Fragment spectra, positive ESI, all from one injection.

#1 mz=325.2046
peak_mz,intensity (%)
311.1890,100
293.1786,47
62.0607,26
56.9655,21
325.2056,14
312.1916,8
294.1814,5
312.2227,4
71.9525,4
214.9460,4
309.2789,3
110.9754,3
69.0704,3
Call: Losses from the precursor: CH4O to 293.1786. Small ions: 62.0607 C2H8NO+. RT 9.8 min. CE 40.

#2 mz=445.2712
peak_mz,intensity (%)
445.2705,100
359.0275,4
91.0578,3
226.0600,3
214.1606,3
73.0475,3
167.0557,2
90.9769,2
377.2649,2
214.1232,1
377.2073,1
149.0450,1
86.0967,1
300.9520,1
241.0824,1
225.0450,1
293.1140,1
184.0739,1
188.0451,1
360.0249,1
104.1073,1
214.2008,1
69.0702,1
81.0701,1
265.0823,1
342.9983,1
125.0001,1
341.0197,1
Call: Small ions: 149.0450 C5H9O5+, 104.1073 C5H14NO+, 86.0967 C5H12N+, 81.0701 C6H9+, 69.0702 C5H9+. RT 9.8 min. CE 40.

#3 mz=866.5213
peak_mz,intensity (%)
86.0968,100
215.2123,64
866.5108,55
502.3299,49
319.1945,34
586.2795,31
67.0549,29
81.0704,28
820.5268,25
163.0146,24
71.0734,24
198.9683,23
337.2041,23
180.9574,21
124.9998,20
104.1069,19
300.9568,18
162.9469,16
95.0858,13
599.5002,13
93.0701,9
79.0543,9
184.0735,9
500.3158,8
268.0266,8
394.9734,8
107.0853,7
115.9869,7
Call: Small ions: 107.0853 C8H11+, 104.1069 C5H14NO+, 95.0858 C7H11+, 93.0701 C7H9+, 86.0968 C5H12N+, 81.0704 C6H9+, 79.0543 C6H7+, 67.0549 C5H7+. RT 9.8 min. CE 40.

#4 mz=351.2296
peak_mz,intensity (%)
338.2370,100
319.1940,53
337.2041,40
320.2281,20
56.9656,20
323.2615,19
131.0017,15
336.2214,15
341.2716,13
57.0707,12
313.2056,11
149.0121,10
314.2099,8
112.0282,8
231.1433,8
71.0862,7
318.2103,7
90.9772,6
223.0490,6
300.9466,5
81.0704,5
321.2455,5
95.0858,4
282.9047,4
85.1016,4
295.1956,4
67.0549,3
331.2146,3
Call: Small ions: 71.0862 C5H11+, 57.0707 C4H9+. RT 9.8 min. CE 40.

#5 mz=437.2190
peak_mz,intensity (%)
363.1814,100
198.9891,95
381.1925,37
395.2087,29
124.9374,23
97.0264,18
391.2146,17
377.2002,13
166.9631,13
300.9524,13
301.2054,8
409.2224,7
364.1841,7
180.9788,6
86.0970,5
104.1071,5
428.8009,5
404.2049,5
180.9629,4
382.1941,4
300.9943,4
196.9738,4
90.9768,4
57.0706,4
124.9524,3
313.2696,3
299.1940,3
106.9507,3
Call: Losses from the precursor: C2H2O to 395.2087, CH2O2 to 391.2146, C2H4O2 to 377.2002. Small ions: 104.1071 C5H14NO+, 86.0970 C5H12N+. RT 9.8 min. CE 40.

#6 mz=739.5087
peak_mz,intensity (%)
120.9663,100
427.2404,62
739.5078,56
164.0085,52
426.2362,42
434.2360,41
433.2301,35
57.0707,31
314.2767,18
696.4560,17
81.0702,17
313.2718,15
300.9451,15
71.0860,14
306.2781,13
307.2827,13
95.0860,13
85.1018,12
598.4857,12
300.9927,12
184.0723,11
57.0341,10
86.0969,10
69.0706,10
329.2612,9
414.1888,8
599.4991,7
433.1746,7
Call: Ion formula probably C39H74NNaO8P+. The selected precursor is its M+1 isotope peak. RT 9.8 min. CE 40.

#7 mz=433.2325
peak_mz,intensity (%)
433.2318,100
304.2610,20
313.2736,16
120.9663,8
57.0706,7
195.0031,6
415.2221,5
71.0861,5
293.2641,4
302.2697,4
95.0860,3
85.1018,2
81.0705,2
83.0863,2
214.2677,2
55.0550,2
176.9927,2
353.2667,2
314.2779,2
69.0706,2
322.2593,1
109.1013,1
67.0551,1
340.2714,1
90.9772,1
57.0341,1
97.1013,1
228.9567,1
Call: Likely the lipid LPA 16:0 (C19H39O7P, [M+Na]+). Estimated probability 0.79. RT 9.9 min. CE 40.
Peak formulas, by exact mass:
m/z 433.2318 precursor
m/z 415.2221 C19H37NaO6P+ (loss of H2O)
m/z 353.2667 C19H38NaO4+ (loss of HPO3)
m/z 195.0031 C3H9NaO6P+
m/z 176.9927 C3H7NaO5P+
m/z 109.1013 C8H13+
m/z 97.1013 C7H13+
m/z 95.0860 C7H11+
m/z 85.1018 C6H13+
m/z 83.0863 C6H11+
m/z 81.0705 C6H9+
m/z 71.0861 C5H11+
m/z 69.0706 C5H9+
m/z 67.0551 C5H7+
m/z 57.0706 C4H9+
m/z 57.0341 C3H5O+
m/z 55.0550 C4H7+

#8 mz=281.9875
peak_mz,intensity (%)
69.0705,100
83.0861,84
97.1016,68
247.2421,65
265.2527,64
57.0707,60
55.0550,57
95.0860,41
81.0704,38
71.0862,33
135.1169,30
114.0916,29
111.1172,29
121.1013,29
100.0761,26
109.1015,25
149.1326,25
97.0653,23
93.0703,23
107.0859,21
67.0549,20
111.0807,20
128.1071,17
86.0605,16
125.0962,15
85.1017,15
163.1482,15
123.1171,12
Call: Small ions: 81.0704 C6H9+, 71.0862 C5H11+, 69.0705 C5H9+, 67.0549 C5H7+, 57.0707 C4H9+, 55.0550 C4H7+. The spectrum may be mixed. RT 9.9 min. CE 40.

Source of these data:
Source: Triticum aestivum
Mass spectrometer: Thermo Q Exactive HF-X Orbitrap
Method: positive polarity, C18
Extract: 80% methanol
Strain: Zhoumai 22
Material: grain
Sample: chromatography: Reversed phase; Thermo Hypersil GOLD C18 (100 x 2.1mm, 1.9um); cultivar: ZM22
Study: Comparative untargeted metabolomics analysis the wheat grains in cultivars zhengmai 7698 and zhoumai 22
